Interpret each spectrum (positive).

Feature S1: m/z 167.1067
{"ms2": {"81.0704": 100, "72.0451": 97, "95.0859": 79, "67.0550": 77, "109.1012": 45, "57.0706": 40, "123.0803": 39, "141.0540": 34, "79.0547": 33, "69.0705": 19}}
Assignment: Low-mass fragments fit 109.1012 C8H13+, 95.0859 C7H11+, 81.0704 C6H9+, 79.0547 C6H7+, 69.0705 C5H9+, 67.0550 C5H7+, 57.0706 C4H9+. Elutes at 0.1 min.

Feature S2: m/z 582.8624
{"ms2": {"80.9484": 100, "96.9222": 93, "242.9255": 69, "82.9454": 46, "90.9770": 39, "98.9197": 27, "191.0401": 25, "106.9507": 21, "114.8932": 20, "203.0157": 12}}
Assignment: Reads as inorganic or metal-containing ion. Estimated probability 0.65. Elutes at 0.3 min.

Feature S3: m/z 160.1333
{"ms2": {"160.1332": [100, "C8H18NO2+ (precursor)"], "101.0601": [50, "C5H9O2+ (loss of C3H9N)"], "60.0815": [35, "C3H10N+"], "113.9639": 29, "55.0550": [25, "C4H7+"], "72.9377": 9, "131.9743": 9, "83.0496": [7, "C5H7O+ (loss of C3H11NO)"], "90.9481": 6, "56.9430": 6}}
Assignment: The ion is C8H18NO2+. This scan alone may not settle the call. Estimated probability 0.98. Elutes at 0.4 min.

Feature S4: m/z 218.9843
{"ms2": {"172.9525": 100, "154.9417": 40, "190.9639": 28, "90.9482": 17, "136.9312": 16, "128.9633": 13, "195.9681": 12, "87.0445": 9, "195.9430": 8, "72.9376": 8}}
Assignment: Reads as inorganic or metal-containing ion. Estimated probability 0.80. Elutes at 0.5 min.

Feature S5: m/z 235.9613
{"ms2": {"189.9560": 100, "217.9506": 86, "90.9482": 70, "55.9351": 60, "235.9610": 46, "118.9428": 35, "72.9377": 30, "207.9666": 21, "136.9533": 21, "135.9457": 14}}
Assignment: Reads as inorganic or metal-containing ion. Estimated probability 0.80. Elutes at 0.5 min.

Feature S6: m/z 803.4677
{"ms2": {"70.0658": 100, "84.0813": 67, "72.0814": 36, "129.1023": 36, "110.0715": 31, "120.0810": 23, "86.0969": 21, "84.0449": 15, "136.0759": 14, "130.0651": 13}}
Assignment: Low-mass fragments fit 130.0651 C9H8N+, 120.0810 C8H10N+, 110.0715 C5H8N3+, 86.0969 C5H12N+, 84.0813 C5H10N+, 84.0449 C4H6NO+, 72.0814 C4H10N+, 70.0658 C4H8N+. Elutes at 4.6 min.

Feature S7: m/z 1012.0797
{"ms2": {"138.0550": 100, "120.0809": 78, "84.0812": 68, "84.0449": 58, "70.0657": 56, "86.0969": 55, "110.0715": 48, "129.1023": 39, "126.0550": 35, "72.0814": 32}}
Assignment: Low-mass fragments fit 120.0809 C8H10N+, 110.0715 C5H8N3+, 86.0969 C5H12N+, 84.0812 C5H10N+, 84.0449 C4H6NO+, 72.0814 C4H10N+, 70.0657 C4H8N+. Elutes at 5.2 min.

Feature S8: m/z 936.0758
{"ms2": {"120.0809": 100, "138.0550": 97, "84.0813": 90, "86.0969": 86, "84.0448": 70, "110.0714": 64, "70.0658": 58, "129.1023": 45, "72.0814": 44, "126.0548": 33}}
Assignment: Low-mass fragments fit 120.0809 C8H10N+, 110.0714 C5H8N3+, 86.0969 C5H12N+, 84.0813 C5H10N+, 84.0448 C4H6NO+, 72.0814 C4H10N+, 70.0658 C4H8N+. Elutes at 5.2 min.

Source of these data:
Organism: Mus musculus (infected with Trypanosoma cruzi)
Acquired on: Q Exactive
Preparation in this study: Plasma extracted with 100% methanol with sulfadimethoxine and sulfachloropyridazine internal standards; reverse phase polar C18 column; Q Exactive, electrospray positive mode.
Run details: health: acute Chagas disease; extract: methanol (100%); latitude and longitude as deposited: 35.19 N, 97.44 W; material: blood plasma; treatment: untreated; method: polar C18, positive mode, Q Exactive
Project: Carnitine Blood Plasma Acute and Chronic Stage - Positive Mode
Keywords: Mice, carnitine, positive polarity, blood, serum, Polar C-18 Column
